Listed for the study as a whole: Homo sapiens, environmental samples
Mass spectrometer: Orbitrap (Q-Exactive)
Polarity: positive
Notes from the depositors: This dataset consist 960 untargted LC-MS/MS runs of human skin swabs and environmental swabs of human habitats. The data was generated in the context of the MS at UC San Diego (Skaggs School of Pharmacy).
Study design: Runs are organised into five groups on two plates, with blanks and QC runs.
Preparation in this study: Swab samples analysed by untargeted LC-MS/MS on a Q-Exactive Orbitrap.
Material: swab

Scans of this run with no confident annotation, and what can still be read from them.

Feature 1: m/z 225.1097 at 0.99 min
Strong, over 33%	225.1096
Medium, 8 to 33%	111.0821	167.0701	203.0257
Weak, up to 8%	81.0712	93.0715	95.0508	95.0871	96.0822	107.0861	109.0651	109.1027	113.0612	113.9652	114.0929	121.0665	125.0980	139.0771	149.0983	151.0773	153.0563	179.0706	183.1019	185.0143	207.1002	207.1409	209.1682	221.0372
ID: C10H18NaO4+; most likely C10H18O4 as [M+Na]+. No structure assigned.

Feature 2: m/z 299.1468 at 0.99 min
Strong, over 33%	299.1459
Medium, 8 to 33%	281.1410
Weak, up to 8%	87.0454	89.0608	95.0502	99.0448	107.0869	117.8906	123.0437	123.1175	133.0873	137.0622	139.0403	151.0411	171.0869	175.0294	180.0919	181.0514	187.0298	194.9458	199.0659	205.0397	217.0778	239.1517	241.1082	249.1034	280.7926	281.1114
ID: Best ion formula, uncertain: C13H24NaO6+. A better scan would help confirm this.

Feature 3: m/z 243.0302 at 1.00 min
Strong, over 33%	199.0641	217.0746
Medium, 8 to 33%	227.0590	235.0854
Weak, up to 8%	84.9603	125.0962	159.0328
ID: Likely iron adduct ion: FeC7H13N3O3+. Confidence 0.73.
